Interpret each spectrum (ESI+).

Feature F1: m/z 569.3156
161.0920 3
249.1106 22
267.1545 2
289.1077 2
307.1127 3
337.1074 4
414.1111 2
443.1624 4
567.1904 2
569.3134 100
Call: [M+Na]+ of C24H50O13, probably dodecaethylene glycol, OCCOCCOCCOCCOCCOCCOCCOCCOCCOCCOCCOCCO. Likely class: Organooxygen compounds. This ion alone may not settle the call. (p = 0.78). tR 3.4 min.
Assigned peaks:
337.1074 C11H22NaO10+
569.3134 precursor

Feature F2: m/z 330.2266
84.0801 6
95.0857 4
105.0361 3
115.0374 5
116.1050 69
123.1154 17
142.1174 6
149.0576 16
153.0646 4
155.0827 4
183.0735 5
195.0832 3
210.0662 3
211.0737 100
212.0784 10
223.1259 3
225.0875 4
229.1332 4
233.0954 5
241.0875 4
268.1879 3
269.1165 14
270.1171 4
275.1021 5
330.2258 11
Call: Ion formula C17H32NO5+; adduct and structure open. A better scan would help confirm this. Much of the strong signal is not assigned to this ion. tR 3.0 min.

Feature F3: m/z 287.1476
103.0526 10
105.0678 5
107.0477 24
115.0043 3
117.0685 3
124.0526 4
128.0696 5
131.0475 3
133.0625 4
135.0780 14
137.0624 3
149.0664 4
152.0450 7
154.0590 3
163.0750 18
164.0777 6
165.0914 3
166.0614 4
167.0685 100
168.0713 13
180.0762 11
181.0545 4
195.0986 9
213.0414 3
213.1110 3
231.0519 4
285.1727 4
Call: Tentatively COc1cc(CCCO)cc(OC)c1OC(CO)CO (C14H22O6, [M+H]+). Likely class: Benzene and substituted derivatives. (p = 0.63). tR 3.1 min.
Possible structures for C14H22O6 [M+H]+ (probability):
COc1cc(CCCO)cc(OC)c1OC(CO)CO 0.63
not listed 0.37
Assigned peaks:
103.0526 C8H7+ loss of C6H16O6
105.0678 C8H9+ loss of C6H14O6
107.0477 C7H7O+ loss of C7H16O5
133.0625 C9H9O+ loss of C5H14O5
135.0780 C9H11O+ loss of C5H12O5
167.0685 C9H11O3+ loss of C5H12O3
195.0986 C11H15O3+ loss of C3H8O3

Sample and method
Organism: Homo sapiens
Acquired on: maXis
Clinical group: pregnant
Treatment: before probiotic supplement
Method: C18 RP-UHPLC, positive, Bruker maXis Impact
Material: rectal swab
Data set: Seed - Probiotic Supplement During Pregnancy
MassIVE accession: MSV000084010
